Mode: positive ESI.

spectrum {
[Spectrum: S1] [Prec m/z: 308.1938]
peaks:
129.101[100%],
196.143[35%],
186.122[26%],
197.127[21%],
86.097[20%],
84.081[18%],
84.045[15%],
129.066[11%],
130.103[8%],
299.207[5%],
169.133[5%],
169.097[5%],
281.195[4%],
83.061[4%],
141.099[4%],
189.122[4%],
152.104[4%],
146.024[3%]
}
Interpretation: Ranked ion formulas (unconfirmed): C16H26N3O3+ (83% of fragment height). Low-mass fragments fit 86.097 C5H12N+, 84.081 C5H10N+, 84.045 C4H6NO+. tR 134 s.

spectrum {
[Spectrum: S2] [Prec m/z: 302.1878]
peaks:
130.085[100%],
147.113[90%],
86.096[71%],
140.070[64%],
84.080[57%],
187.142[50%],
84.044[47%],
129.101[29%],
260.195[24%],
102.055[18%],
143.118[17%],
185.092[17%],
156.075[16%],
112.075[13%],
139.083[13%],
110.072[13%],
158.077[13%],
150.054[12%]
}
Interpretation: Low-mass fragments fit 102.055 C4H8NO2+, 86.096 C5H12N+, 84.080 C5H10N+. tR 143 s.

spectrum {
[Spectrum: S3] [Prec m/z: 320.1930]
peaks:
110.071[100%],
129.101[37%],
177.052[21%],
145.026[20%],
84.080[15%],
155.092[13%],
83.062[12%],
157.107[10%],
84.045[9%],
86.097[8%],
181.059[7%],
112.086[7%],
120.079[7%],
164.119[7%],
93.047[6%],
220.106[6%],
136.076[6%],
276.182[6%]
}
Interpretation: Low-mass fragments fit 86.097 C5H12N+, 84.080 C5H10N+, 84.045 C4H6NO+, 83.062 C4H7N2+. tR 143 s.

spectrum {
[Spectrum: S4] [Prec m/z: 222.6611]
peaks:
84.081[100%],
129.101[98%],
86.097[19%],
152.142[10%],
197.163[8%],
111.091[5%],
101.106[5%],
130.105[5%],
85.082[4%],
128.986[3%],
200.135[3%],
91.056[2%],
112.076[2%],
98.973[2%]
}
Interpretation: Unassigned. tR 152 s.

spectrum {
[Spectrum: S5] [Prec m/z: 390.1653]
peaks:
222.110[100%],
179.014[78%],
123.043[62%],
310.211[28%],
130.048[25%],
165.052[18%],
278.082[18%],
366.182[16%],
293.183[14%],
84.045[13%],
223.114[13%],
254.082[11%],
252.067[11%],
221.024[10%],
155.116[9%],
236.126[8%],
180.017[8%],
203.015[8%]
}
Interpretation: Precursor loses SO3 to 310.211. Low-mass fragments fit 84.045 C4H6NO+. tR 155 s.

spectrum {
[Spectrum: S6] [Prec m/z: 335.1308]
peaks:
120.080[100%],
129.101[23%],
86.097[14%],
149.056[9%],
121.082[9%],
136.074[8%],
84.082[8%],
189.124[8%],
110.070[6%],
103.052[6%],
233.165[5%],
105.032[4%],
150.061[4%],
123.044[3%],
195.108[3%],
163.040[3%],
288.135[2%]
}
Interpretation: Low-mass fragments fit 86.097 C5H12N+, 84.082 C5H10N+. tR 156 s.

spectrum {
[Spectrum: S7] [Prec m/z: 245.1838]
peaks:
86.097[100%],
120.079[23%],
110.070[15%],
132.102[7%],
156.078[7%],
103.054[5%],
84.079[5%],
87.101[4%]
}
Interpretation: [M+H]+ of C12H24N2O3; probably H-Ile-Leu-OH, CCC(C)C(N)C(=O)NC(CC(C)C)C(=O)O or a near isomer. Class: Carboxylic acids and derivatives. tR 157 s.
Ranked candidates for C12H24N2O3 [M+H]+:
- 0.30 Leucylleucine, CC(C)CC(N)C(=O)NC(CC(C)C)C(=O)O
- 0.08 H-Leu-Ile-OH, CCC(C)C(NC(=O)C(N)CC(C)C)C(=O)O
- 0.06 H-Ile-Leu-OH, CCC(C)C(N)C(=O)NC(CC(C)C)C(=O)O
- 0.04 Isoleucylisoleucine, CCC(C)C(N)C(=O)NC(C(=O)O)C(C)CC
- 0.52 not listed
Peaks:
- 84.079 C5H10N+
- 86.097 C5H12N+
- 103.054 C8H7+
- 132.102 C6H14NO2+

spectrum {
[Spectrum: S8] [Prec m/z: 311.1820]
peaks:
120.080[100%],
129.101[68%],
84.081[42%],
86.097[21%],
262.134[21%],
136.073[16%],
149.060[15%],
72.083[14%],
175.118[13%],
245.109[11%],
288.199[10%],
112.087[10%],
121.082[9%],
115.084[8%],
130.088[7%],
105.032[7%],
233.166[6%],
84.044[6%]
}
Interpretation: Low-mass fragments fit 86.097 C5H12N+, 84.081 C5H10N+, 84.044 C4H6NO+. tR 157 s.

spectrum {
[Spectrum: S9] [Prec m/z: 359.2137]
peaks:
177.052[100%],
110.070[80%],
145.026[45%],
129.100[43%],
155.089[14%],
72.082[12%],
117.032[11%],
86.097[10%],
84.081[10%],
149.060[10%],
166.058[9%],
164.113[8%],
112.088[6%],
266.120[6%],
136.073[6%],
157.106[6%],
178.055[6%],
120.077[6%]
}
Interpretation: Low-mass fragments fit 86.097 C5H12N+, 84.081 C5H10N+, 72.082 C4H10N+. tR 160 s.

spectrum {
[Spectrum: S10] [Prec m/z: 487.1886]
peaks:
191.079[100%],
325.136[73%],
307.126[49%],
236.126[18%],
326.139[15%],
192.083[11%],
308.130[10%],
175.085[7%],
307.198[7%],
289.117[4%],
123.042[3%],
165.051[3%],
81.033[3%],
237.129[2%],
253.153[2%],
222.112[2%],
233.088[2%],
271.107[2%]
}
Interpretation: Ion C21H31N2O11+, likely [M+H]+ of C21H30N2O11; structure open. Class: Diazanaphthalenes. tR 164 s.
Peaks:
- 175.085 C10H11N2O+
- 191.079 C10H11N2O2+
- 236.126 C13H18NO3+
- 307.126 C15H19N2O5+
- 325.136 C15H21N2O6+

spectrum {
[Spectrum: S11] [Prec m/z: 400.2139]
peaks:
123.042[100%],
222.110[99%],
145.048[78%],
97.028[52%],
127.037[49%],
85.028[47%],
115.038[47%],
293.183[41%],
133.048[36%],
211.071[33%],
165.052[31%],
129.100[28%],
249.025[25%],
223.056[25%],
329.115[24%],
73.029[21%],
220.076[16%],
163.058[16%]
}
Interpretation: Ion formula C16H34NO10+; adduct and structure open. Class: Fatty Acyls. This scan alone may not settle the call. tR 166 s.
Peaks:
- 73.029 C3H5O2+
- 85.028 C4H5O2+
- 97.028 C5H5O2+
- 115.038 C5H7O3+
- 123.042 C7H7O2+
- 127.037 C6H7O3+
- 133.048 C5H9O4+
- 145.048 C6H9O4+

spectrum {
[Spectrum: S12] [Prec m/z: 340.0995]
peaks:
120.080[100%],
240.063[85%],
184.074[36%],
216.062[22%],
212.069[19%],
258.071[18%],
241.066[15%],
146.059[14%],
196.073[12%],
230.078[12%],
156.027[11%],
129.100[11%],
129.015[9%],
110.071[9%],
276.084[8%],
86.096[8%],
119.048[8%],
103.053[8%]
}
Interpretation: Ranked ion formulas (unconfirmed): C13H19NNaO8+ (93% of fragment height). Low-mass fragments fit 86.096 C5H12N+. tR 167 s.

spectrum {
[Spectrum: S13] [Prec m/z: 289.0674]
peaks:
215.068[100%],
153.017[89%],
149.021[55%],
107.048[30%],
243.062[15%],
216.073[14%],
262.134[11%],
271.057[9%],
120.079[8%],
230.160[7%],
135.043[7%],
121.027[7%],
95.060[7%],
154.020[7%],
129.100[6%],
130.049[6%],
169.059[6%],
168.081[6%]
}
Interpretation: Ranked ion formulas (unconfirmed): C11H9N6O4+ (79% of fragment height). Precursor loses CH2O2 to 243.062, C2H2O3 to 215.068. Low-mass fragments fit 95.060 C5H7N2+. tR 168 s.

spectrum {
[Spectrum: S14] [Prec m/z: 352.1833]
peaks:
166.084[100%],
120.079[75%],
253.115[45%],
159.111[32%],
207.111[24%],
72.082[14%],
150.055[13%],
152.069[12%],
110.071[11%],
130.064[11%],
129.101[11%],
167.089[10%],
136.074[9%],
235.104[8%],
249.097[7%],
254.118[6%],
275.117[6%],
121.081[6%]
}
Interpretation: Tentatively Val-Ser-Phe, CC(C)C(N)C(=O)NC(CO)C(=O)NC(Cc1ccccc1)C(=O)O or a related isomer (C17H25N3O5, [M+H]+). Class: Polypeptides. tR 168 s.
Ranked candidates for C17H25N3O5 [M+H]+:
- 0.54 Val-Ser-Phe, CC(C)C(N)C(=O)NC(CO)C(=O)NC(Cc1ccccc1)C(=O)O
- 0.46 not listed
Peaks:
- 72.082 C4H10N+
- 110.071 C5H8N3+
- 130.064 C9H8N+
- 136.074 C8H10NO+
- 150.055 C8H8NO2+
- 152.069 C8H10NO2+
- 159.111 C7H15N2O2+
- 166.084 C9H12NO2+
- 207.111 C11H15N2O2+

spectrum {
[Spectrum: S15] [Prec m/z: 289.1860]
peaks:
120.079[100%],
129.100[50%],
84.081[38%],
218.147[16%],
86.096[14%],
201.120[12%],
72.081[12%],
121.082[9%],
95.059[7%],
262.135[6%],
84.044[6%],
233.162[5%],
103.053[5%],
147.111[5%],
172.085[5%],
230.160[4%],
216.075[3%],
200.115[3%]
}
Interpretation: Ranked ion formulas (unconfirmed): C12H25N4O4+ (84% of fragment height). Low-mass fragments fit 86.096 C5H12N+, 84.081 C5H10N+, 72.081 C4H10N+. tR 169 s.

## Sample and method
Sample origin: Solanum tuberosum
MS platform: maXis
Preparation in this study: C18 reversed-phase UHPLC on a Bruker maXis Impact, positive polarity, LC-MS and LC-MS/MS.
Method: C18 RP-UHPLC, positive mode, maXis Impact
Title: Food potato 2018
